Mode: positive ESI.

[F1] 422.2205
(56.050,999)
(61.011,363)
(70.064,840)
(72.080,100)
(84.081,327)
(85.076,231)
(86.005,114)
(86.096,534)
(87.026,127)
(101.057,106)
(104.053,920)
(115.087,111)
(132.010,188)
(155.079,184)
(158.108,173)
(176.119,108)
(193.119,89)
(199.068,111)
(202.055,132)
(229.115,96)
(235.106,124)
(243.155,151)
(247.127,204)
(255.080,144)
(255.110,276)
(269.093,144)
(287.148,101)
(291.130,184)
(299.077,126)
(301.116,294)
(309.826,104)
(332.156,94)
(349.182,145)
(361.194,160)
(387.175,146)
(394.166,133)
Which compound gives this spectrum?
Low-mass fragments fit 115.087 C5H11N2O+, 86.096 C5H12N+, 85.076 C4H9N2+, 84.081 C5H10N+, 72.080 C4H10N+, 70.064 C4H8N+, 56.050 C3H6N+. Commonly read as 86.096 (leucine or isoleucine immonium), 84.081 (lysine or pipecolate immonium), 70.064 (proline immonium), though other structures fit.

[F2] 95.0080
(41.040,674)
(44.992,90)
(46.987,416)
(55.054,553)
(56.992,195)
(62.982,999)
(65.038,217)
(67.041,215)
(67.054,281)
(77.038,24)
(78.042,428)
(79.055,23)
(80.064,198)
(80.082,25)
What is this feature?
Losses from the precursor: CH4O to 62.982.

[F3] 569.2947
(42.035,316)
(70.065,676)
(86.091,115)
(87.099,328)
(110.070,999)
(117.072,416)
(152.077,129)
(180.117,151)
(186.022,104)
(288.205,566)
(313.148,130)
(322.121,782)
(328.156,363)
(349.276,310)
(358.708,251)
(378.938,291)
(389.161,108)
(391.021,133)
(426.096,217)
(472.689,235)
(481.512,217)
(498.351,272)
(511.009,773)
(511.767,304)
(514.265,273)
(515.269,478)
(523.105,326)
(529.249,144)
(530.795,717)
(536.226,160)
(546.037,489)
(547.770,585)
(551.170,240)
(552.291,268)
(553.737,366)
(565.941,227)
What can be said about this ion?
Low-mass fragments fit 70.065 C4H8N+, 42.035 C2H4N+. Commonly read as 70.065 (proline immonium), though other structures fit.

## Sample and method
Source: Homo sapiens
MS platform: 6545 Q-TOF LC/MS
Dataset: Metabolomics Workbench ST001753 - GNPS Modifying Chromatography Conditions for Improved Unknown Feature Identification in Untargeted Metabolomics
